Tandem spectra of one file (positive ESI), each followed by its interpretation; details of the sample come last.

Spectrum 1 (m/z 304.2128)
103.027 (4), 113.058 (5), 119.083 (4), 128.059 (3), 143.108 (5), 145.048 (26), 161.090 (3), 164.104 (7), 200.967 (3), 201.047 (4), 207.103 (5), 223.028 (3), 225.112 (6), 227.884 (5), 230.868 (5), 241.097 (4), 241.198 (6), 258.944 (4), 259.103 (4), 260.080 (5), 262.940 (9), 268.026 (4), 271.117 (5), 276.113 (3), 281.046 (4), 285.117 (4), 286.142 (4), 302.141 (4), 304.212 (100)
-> Ion formula C15H30NO5+; adduct and structure open. This scan alone may not settle the call. Retention time: 2.6 min.

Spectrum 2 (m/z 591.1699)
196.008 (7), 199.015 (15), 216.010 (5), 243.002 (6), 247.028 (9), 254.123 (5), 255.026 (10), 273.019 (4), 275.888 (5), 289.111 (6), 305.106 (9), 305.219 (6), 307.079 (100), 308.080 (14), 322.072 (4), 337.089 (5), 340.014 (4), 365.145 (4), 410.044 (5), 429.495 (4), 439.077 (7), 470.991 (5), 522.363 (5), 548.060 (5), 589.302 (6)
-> Ion formula probably C26H32NaO14+. This scan alone may not settle the call. Estimated probability 0.86. Retention time: 2.4 min.
Peak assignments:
  m/z 365.145 C15H25O10+
  m/z 305.106 C9H21O11+
  m/z 289.111 C9H21O10+
  m/z 247.028 C5H11O11+

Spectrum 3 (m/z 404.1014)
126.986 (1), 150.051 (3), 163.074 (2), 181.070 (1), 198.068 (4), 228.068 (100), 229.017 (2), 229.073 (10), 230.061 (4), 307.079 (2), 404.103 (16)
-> Mass differences fit C6H8O6 to 228.068. Candidate ion formulas, none certain: C16H22NO9S+ 0.57. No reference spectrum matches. Retention time: 2.4 min.

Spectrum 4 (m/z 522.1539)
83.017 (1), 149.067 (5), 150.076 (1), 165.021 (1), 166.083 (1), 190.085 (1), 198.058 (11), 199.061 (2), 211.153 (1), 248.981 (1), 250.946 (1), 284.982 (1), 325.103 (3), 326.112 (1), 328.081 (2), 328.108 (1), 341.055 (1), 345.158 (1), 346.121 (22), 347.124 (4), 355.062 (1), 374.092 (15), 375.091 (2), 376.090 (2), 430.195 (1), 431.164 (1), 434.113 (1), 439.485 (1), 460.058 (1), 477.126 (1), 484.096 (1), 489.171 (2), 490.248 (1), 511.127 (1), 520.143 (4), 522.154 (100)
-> Ion formula probably C23H28N3O9S+. Estimated probability 0.70. Retention time: 2.5 min.
Peak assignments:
  m/z 522.154 C23H28N3O9S+ precursor
  m/z 477.126 C22H25N2O8S+ loss of CH3NO
  m/z 430.195 C22H28N3O6+ loss of CO3S
  m/z 376.090 C20H14N3O5+ loss of C3H14O4S
  m/z 346.121 C17H20N3O3S+ loss of C6H8O6
  m/z 345.158 C22H21N2O2+ loss of CH7NO7S
  m/z 248.981 C6H5N2O7S+
  m/z 198.058 C9H12NO2S+
  m/z 190.085 C11H12NO2+
  m/z 165.021 C5H9O4S+
  m/z 150.076 C5H12NO4+

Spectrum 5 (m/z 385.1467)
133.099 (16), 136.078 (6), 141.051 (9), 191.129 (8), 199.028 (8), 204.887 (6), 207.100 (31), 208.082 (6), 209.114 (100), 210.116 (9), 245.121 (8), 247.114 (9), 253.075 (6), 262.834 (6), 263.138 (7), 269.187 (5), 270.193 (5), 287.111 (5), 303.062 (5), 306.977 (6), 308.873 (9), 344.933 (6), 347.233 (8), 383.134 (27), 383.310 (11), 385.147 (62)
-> Ion C16H26NaO9+, likely [M+Na]+ of C16H26O9; structure open. This scan alone may not settle the call. Estimated probability 0.92. Retention time: 2.7 min.
Peak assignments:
  m/z 385.147 C16H26NaO9+ precursor
  m/z 247.114 C9H20NaO6+ loss of C7H6O3
  m/z 209.114 C10H18NaO3+ loss of C6H8O6
  m/z 141.051 C5H10NaO3+

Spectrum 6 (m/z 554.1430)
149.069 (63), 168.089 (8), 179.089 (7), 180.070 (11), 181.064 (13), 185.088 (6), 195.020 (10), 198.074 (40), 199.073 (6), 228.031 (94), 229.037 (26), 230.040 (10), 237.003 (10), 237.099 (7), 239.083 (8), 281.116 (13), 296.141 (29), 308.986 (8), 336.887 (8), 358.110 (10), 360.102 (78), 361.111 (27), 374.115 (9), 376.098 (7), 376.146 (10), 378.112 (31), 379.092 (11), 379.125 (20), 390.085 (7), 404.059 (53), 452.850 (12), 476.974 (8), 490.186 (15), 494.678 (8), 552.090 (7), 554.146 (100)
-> Ion C23H28N3O11S+, likely [M+H]+ of C23H27N3O11S; structure open. This scan alone may not settle the call. Estimated probability 0.72. Retention time: 2.6 min.
Peak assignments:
  m/z 554.146 C23H28N3O11S+ precursor
  m/z 390.085 C15H20NO9S+ loss of C8H8N2O2
  m/z 237.099 C15H13N2O+
  m/z 228.031 C9H10NO4S+
  m/z 198.074 C9H12NO4+
  m/z 180.070 C6H14NO3S+
  m/z 149.069 C8H9N2O+

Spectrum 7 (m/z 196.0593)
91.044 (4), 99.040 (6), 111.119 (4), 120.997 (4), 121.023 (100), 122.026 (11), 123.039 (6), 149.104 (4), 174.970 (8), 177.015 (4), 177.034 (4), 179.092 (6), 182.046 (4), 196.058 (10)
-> Ion formula C9H10NO4+; adduct and structure open. This scan alone may not settle the call. Some main peaks are unassigned, so the spectrum may be mixed. Retention time: 2.4 min.

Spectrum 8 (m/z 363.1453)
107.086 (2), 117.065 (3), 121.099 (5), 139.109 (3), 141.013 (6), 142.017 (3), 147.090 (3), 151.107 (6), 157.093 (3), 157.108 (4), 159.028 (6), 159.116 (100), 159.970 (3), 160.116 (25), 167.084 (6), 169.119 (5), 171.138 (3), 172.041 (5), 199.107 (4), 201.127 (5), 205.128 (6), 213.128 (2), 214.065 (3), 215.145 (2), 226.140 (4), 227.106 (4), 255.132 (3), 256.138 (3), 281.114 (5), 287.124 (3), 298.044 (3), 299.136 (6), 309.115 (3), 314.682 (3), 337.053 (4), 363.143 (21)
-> Ion formula C19H23O7+; adduct and structure open. This scan alone may not settle the call. Estimated probability 0.95. Retention time: 2.7 min.
Peak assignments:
  m/z 363.143 C19H23O7+ precursor
  m/z 281.114 C18H17O3+ loss of CH6O4
  m/z 227.106 C15H15O2+ loss of C4H8O5
  m/z 201.127 C14H17O+ loss of C5H6O6
  m/z 167.084 C13H11+ loss of C6H12O7
  m/z 159.116 C12H15+
  m/z 159.028 C6H7O5+
  m/z 121.099 C9H13+

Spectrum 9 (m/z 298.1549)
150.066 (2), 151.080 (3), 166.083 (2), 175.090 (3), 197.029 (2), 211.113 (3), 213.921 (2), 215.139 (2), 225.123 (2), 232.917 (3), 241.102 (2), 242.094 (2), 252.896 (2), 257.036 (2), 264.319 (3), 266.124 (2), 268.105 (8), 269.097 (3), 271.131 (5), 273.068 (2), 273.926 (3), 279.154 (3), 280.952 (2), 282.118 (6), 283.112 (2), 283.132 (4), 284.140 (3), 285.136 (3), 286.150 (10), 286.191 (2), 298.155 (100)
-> Ion formula probably C17H20N3O2+. Retention time: 2.7 min.

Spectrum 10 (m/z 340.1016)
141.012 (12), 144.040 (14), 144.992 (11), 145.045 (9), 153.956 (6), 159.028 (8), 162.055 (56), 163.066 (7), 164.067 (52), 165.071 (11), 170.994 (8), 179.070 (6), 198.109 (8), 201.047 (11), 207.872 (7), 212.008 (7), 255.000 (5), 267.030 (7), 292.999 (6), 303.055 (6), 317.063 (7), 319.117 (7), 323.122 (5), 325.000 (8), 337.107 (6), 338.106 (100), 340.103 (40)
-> Ion formula probably C15H18NO8+. This scan alone may not settle the call. Retention time: 2.4 min.

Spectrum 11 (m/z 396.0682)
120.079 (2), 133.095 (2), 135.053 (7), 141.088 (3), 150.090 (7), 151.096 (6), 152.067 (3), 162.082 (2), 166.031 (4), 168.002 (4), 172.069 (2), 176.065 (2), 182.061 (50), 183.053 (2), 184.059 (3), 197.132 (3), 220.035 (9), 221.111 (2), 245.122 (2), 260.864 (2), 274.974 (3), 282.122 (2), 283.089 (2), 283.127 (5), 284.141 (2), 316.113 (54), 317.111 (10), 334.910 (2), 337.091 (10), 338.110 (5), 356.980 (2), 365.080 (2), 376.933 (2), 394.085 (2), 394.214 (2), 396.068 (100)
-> Ion C16H18N3O5S2+, likely [M+H]+ of C16H17N3O5S2; structure open. Estimated probability 0.79. Retention time: 2.5 min.
Candidates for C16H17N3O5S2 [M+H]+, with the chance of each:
  COc1c(C)cnc(CSc2nc3ccc(OS(=O)(=O)O)cc3[nH]2)c1C (in silico) (0.18)
  something else (0.82)
Peak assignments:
  m/z 396.068 C16H18N3O5S2+ precursor
  m/z 317.111 C16H17N2O5+ loss of HNS2
  m/z 316.113 C16H18N3O2S+ loss of SO3
  m/z 197.132 C15H17+ loss of CHN3O5S2
  m/z 184.059 C8H10NO4+
  m/z 183.053 C11H7N2O+
  m/z 166.031 C8H8NOS+
  m/z 150.090 C9H12NO+
  m/z 120.079 C8H10N+

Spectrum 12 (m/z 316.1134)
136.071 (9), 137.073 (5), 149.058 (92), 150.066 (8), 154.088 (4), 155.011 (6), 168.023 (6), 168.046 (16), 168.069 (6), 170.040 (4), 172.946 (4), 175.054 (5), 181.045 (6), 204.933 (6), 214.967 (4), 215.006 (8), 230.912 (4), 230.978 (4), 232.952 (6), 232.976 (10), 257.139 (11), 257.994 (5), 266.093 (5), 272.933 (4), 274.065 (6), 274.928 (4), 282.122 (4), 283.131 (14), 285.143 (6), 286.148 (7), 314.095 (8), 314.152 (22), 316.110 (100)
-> Ion C16H18N3O2S+, likely [M+H]+ of C16H17N3O2S; structure open. This scan alone may not settle the call. Estimated probability 0.89. Retention time: 2.6 min.
Candidates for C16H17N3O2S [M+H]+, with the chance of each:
  Omeprazole 4-desmethylthioether, COc1ccc2nc(SCc3[nH]cc(C)c(=O)c3C)[nH]c2c1 (0.30)
  something else (0.70)
Peak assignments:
  m/z 316.110 C16H18N3O2S+ precursor
  m/z 282.122 C16H16N3O2+ loss of H2S
  m/z 274.065 C13H12N3O2S+ loss of C3H6
  m/z 168.046 C8H10NOS+ loss of C8H8N2O
  m/z 168.023 C6H6N3OS+ loss of C10H12O
  m/z 150.066 C7H8N3O+ loss of C9H10OS

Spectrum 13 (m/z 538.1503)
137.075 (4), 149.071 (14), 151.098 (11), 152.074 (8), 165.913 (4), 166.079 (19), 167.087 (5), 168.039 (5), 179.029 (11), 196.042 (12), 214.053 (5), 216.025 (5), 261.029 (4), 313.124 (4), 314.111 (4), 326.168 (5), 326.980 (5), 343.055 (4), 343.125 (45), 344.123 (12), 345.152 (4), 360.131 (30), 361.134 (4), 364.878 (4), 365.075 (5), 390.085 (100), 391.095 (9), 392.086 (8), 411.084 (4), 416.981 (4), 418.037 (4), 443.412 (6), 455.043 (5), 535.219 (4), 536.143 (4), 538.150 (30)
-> Likely COc1ccc2nc(S(=O)Cc3ncc(COC4OC(C(=O)O)C(O)C(O)C4O)c(OC)c3C)[nH]c2c1 or a close isomer (C23H27N3O10S, [M+H]+). Estimated probability 0.78. Retention time: 2.5 min.
Candidates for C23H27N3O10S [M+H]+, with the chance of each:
  COc1ccc2nc(S(=O)Cc3ncc(COC4OC(C(=O)O)C(O)C(O)C4O)c(OC)c3C)[nH]c2c1 (0.78)
  something else (0.22)
Peak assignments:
  m/z 538.150 C23H28N3O10S+ precursor
  m/z 326.980 C12H7O9S+
  m/z 216.025 C6H6N3O6+
  m/z 196.042 C9H10NO2S+
  m/z 179.029 C4H7N2O6+
  m/z 168.039 C6H6N3O3+
  m/z 167.087 C10H15S+
  m/z 152.074 C5H14NO2S+
  m/z 149.071 C8H9N2O+
  m/z 137.075 C4H13N2OS+

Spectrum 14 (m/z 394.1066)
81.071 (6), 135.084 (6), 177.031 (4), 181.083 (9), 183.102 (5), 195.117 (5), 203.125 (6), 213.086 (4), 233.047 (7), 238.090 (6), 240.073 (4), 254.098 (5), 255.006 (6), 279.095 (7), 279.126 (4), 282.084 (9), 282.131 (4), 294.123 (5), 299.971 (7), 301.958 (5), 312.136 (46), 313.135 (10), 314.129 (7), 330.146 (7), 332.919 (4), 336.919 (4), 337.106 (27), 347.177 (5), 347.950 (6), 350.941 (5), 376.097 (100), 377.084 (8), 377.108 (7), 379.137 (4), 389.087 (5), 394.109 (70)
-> Ion formula probably C17H20N3O6S+. This ion alone may not settle the call. Estimated probability 0.88. Retention time: 2.6 min.
Peak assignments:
  m/z 394.109 C17H20N3O6S+ precursor
  m/z 376.097 C17H18N3O5S+ loss of H2O
  m/z 330.146 C17H20N3O4+ loss of O2S
  m/z 312.136 C17H18N3O3+ loss of H2O3S
  m/z 282.084 C15H12N3O3+ loss of C2H8O3S
  m/z 279.095 C13H15N2O5+ loss of C4H5NOS
  m/z 255.006 C9H7N2O5S+ loss of C8H13NO
  m/z 254.098 C16H16NS+ loss of CH4N2O6
  m/z 238.090 C12H16NO2S+ loss of C5H4N2O4
  m/z 233.047 C9H13O5S+ loss of C8H7N3O
  m/z 183.102 C10H15O3+

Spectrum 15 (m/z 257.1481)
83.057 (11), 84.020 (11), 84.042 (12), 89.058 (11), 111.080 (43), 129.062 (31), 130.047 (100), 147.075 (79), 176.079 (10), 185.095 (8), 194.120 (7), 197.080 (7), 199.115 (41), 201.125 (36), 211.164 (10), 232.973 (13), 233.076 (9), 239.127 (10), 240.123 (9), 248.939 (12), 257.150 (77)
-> Ion formula C12H21N2O4+; adduct and structure open. Retention time: 2.5 min.

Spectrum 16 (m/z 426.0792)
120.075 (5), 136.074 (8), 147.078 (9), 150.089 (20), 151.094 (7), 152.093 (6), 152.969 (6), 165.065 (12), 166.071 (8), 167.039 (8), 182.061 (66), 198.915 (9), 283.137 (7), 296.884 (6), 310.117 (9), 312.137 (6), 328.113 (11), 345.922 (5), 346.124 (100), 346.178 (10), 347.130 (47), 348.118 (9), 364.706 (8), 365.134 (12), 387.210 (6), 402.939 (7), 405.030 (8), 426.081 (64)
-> Ion C17H20N3O6S2+, likely [M+H]+ of C17H19N3O6S2; structure open. This scan alone may not settle the call. Estimated probability 0.75. Retention time: 2.5 min.
Peak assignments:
  m/z 426.081 C17H20N3O6S2+ precursor
  m/z 348.118 C16H18N3O6+ loss of CH2S2
  m/z 346.124 C17H20N3O3S+ loss of SO3
  m/z 328.113 C17H18N3O2S+ loss of H2O4S
  m/z 310.117 C17H16N3O3+ loss of H4O3S2
  m/z 165.065 C8H9N2O2+
  m/z 150.089 C9H12NO+
  m/z 136.074 C8H10NO+
  m/z 120.075 C3H10N3O2+

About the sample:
Species: Homo sapiens
Acquired on: maXis
Clinical group: healthy
Material: urine
Project: DrugMetabolism
Keywords: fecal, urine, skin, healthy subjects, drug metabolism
